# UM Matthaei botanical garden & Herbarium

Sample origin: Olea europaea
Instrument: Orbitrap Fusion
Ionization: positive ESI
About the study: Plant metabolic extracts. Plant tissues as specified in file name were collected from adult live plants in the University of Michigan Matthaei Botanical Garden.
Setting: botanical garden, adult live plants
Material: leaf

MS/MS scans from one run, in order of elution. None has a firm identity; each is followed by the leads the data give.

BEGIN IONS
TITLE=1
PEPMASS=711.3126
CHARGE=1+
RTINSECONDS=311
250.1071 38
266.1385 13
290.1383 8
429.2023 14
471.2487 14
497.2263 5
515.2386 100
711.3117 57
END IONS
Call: Tentative formulas, best first: C37H47N2O12+ (score 0.13, explains 93%). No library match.

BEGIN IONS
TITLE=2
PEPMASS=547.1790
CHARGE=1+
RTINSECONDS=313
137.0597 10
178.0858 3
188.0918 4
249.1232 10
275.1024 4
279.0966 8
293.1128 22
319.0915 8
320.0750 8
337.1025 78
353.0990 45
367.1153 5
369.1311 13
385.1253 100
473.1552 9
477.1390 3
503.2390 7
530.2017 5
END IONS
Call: Ion formula probably C27H31O12+. This scan alone may not settle the call.

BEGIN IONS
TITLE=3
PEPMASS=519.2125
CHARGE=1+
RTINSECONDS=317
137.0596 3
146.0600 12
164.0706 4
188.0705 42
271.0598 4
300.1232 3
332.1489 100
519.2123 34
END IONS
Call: Tentative formulas, best first: C29H31N2O7+ (score 0.82, explains 100%). Top candidate: [M+H]+ of C29H30N2O7. Under C29H31N2O7+: fragment formulas: 332.1489 C18H22NO5+, 271.0598 C15H11O5+, 188.0705 C11H10NO2+, 146.0600 C9H8NO+. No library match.

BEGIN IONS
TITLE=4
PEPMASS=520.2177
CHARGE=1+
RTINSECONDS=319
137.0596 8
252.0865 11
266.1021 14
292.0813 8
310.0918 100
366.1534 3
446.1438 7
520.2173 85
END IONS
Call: Ion formula probably C26H34NO10+. Another ion of the same compound would help confirm this.
Annotated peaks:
252.0865 C12H14NO5+
266.1021 C13H16NO5+
292.0813 C14H14NO6+
310.0918 C14H16NO7+
446.1438 C22H24NO9+ (loss of C4H10O)
520.2173 precursor

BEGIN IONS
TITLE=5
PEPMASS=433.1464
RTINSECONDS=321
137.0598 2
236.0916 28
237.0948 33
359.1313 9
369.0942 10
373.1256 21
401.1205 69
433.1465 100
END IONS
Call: Tentatively COC(=O)C1=COC(C)C(C(O)OC)C1CC(=O)OCCc1ccc(O)c(O)c1 (C20H26O9, [M+Na]+). Likely class: Phenols.
Candidates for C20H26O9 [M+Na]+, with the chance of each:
COC(=O)C1=COC(C)C(C(O)OC)C1CC(=O)OCCc1ccc(O)c(O)c1, p=0.63
COC(=O)C1C(OC)OC(OC)C2C(C)(O)C(OC(=O)c3ccccc3)CC12O, p=0.07
something else, p=0.30
Annotated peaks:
373.1256 C18H22NaO7+ (loss of C2H4O2)
401.1205 C19H22NaO8+ (loss of CH4O)
433.1465 precursor

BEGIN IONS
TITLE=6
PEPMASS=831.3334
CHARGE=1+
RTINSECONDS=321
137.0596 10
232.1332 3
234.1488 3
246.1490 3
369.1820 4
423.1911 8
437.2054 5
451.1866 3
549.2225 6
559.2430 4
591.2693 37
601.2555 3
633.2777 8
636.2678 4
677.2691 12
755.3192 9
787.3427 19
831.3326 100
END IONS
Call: Losses from the precursor: CO2 to 787.3427. No formula scored well. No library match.

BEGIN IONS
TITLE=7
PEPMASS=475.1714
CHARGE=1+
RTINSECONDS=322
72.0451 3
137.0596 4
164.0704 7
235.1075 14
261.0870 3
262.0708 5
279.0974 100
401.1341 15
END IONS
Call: Tentative formulas, best first: C23H27N2O9+ (score 0.78, explains 95%). Top candidate: [M+H]+ of C23H26N2O9. Under C23H27N2O9+: fragment formulas: 401.1341 C20H21N2O7+, 279.0974 C13H15N2O5+, 262.0708 C13H12NO5+, 235.1075 C12H15N2O3+, 164.0704 C9H10NO2+. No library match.

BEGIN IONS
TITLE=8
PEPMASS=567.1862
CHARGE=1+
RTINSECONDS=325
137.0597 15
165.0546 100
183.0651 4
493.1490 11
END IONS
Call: Ion formula probably C30H31O11+.
Annotated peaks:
165.0546 C9H9O3+
493.1490 C27H25O9+ (loss of C3H6O2)

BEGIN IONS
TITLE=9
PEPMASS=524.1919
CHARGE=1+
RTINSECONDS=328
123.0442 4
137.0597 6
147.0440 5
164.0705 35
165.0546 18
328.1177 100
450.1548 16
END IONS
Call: C28H30NO9+; most likely C28H29NO9 as [M+H]+. No structure assigned.
Annotated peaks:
123.0442 C7H7O2+
147.0440 C9H7O2+
164.0705 C9H10NO2+
165.0546 C9H9O3+
328.1177 C18H18NO5+ (loss of C10H12O4)
450.1548 C25H24NO7+ (loss of C3H6O2)

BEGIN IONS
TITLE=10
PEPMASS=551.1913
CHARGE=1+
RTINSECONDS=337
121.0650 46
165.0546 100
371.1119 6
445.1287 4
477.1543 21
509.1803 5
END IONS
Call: Ion formula probably C30H31O10+.
Annotated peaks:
121.0650 C8H9O+
165.0546 C9H9O3+
371.1119 C20H19O7+ (loss of C10H12O3)
477.1543 C27H25O8+ (loss of C3H6O2)
509.1803 C28H29O9+ (loss of C2H2O)

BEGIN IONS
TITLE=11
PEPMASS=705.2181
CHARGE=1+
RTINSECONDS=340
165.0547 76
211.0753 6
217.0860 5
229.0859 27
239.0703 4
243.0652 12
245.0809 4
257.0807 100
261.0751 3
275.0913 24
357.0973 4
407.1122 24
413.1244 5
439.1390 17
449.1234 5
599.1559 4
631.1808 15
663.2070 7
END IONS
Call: Tentative formulas, best first: C37H37O14+ (score 0.76, explains 94%). Top candidate: [M+H]+ of C37H36O14. Under C37H37O14+: assigned ions: 663.2070 C35H35O13+, 631.1808 C34H31O12+, 449.1234 C25H21O8+, 439.1390 C24H23O8+, 407.1122 C23H19O7+, 275.0913 C15H15O5+, 257.0807 C15H13O4+, 243.0652 C14H11O4+, 229.0859 C14H13O3+, 217.0860 C13H13O3+, 211.0753 C14H11O2+, 165.0547 C9H9O3+. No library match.

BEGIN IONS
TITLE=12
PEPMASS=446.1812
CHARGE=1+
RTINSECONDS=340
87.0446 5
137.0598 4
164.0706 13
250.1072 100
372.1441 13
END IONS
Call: Ion formula probably C23H28NO8+.
Annotated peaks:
87.0446 C4H7O2+
164.0706 C9H10NO2+
250.1072 C13H16NO4+ (loss of C10H12O4)
372.1441 C20H22NO6+ (loss of C3H6O2)

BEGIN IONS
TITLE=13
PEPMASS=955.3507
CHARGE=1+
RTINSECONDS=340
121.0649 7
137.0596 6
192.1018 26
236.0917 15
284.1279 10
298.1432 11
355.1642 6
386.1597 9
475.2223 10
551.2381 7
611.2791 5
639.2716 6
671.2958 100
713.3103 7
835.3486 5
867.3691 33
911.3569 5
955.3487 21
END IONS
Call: Low-mass fragments fit 121.0649 C8H9O+. No formula scored well. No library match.

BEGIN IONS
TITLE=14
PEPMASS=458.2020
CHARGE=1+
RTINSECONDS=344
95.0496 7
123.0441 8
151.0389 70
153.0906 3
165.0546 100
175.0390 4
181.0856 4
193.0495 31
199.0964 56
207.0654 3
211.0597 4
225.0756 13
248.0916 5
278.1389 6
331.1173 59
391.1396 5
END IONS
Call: Ion formula probably C21H32NO10+. Another ion of the same compound would help confirm this.
Annotated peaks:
95.0496 C6H7O+
123.0441 C7H7O2+
151.0389 C8H7O3+
165.0546 C9H9O3+
181.0856 C10H13O3+
193.0495 C10H9O4+
199.0964 C10H15O4+
211.0597 C10H11O5+
225.0756 C11H13O5+
248.0916 C13H14NO4+
278.1389 C15H20NO4+ (loss of C6H12O6)
331.1173 C18H19O6+ (loss of C3H13NO4)
391.1396 C20H23O8+ (loss of CH9NO2)

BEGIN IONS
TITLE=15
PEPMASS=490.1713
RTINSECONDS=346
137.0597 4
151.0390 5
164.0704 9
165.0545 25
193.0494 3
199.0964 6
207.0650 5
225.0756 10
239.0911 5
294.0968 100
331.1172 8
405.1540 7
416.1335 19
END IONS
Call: Ion formula probably C24H28NO10+.
Annotated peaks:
151.0390 C8H7O3+
164.0704 C9H10NO2+
165.0545 C9H9O3+
199.0964 C10H15O4+
207.0650 C11H11O4+
225.0756 C11H13O5+
239.0911 C12H15O5+
294.0968 C14H16NO6+ (loss of C10H12O4)
331.1172 C18H19O6+ (loss of C6H9NO4)
405.1540 C21H25O8+ (loss of C3H3NO2)
416.1335 C21H22NO8+ (loss of C3H6O2)

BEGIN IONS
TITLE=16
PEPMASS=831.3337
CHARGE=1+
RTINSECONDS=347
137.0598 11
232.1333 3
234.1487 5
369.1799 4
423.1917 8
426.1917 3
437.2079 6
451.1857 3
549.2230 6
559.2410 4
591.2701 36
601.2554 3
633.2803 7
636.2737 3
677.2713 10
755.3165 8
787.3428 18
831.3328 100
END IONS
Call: Losses from the precursor: CO2 to 787.3428. No formula scored well. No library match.

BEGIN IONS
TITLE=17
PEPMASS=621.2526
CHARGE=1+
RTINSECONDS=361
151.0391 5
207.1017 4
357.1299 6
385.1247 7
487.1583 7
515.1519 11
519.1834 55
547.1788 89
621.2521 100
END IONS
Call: Ion formula probably C31H41O13+. This scan alone may not settle the call.

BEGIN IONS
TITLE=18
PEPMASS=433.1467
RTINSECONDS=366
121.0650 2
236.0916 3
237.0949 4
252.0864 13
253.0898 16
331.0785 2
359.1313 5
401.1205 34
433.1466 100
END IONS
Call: Losses from the precursor: CH4O to 401.1205. Low-mass fragments fit 121.0650 C8H9O+. No formula scored well. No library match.

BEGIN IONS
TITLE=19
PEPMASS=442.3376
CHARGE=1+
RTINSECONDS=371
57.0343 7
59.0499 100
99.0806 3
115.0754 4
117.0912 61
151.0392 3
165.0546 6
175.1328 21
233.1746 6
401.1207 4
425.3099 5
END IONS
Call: Likely PPG (7), CC(O)COC(C)COC(C)COC(C)COC(C)COC(C)COC(C)CO (C21H44O8, [M+NH4]+). Likely class: Organooxygen compounds.
Candidates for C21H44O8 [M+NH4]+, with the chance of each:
PPG (7), CC(O)COC(C)COC(C)COC(C)COC(C)COC(C)COC(C)CO, p=0.86
CC(O)COCC(C)OCC(C)OCC(C)OCC(C)OCC(C)OCC(C)O, p=0.03
something else, p=0.11
Annotated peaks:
57.0343 C3H5O+
59.0499 C3H7O+
115.0754 C6H11O2+
117.0912 C6H13O2+
165.0546 C9H9O3+
175.1328 C9H19O3+
233.1746 C12H25O4+
425.3099 C21H45O8+ (loss of NH3)

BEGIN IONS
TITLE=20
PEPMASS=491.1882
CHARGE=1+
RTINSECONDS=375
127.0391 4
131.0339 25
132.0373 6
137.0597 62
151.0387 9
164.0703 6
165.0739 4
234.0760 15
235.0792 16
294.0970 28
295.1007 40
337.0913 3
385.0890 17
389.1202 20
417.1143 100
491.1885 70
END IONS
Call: C23H32NaO10+; most likely C23H32O10 as [M+Na]+. No structure assigned. This scan alone may not settle the call.
Annotated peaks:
131.0339 C5H7O4+
151.0387 C8H7O3+
235.0792 C7H16NaO7+
295.1007 C9H20NaO9+ (loss of C14H12O)
389.1202 C18H22NaO8+ (loss of C5H10O2)
491.1885 precursor

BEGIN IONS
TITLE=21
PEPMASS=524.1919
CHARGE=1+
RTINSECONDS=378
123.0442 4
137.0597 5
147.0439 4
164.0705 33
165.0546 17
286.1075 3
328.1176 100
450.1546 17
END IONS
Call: C28H30NO9+; most likely C28H29NO9 as [M+H]+. No structure assigned.
Annotated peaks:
123.0442 C7H7O2+
164.0705 C9H10NO2+
165.0546 C9H9O3+
328.1176 C18H18NO5+ (loss of C10H12O4)
450.1546 C25H24NO7+ (loss of C3H6O2)

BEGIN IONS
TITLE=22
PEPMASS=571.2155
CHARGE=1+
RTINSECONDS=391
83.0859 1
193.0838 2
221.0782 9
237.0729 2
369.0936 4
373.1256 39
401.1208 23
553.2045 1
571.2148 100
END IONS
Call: Tentative formulas, best first: C28H36NaO11+ (score 0.39, explains 83%). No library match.

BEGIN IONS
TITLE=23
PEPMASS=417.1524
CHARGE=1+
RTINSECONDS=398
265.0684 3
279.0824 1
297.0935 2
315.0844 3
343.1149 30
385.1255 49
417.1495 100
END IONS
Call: Ion formula probably C20H26NaO8+.
Annotated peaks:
265.0684 C11H14NaO6+ (loss of C9H12O2)
315.0844 C15H16NaO6+ (loss of C5H10O2)
343.1149 C17H20NaO6+ (loss of C3H6O2)
385.1255 C19H22NaO7+ (loss of CH4O)
417.1495 precursor

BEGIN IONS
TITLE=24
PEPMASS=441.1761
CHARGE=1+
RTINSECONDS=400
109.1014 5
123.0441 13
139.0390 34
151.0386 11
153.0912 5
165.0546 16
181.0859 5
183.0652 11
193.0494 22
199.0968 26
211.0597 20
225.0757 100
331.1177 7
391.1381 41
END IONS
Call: C21H29O10+; most likely C21H28O10 as [M+H]+. No structure assigned.
Annotated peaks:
109.1014 C8H13+
123.0441 C7H7O2+
139.0390 C7H7O3+
151.0386 C8H7O3+
153.0912 C9H13O2+
165.0546 C9H9O3+
181.0859 C10H13O3+
183.0652 C9H11O4+
193.0494 C10H9O4+
199.0968 C10H15O4+
211.0597 C10H11O5+
225.0757 C11H13O5+
331.1177 C18H19O6+ (loss of C3H10O4)
391.1381 C20H23O8+ (loss of CH6O2)

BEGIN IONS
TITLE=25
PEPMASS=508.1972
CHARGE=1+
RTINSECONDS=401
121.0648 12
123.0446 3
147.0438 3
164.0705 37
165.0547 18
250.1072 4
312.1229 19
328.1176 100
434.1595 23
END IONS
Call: Tentative formulas, best first: C28H30NO8+ (score 0.77, explains 87%). Top candidate: [M+H]+ of C28H29NO8. Under C28H30NO8+: fragment formulas: 434.1595 C25H24NO6+, 328.1176 C18H18NO5+, 312.1229 C18H18NO4+, 165.0547 C9H9O3+, 164.0705 C9H10NO2+, 121.0648 C8H9O+. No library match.
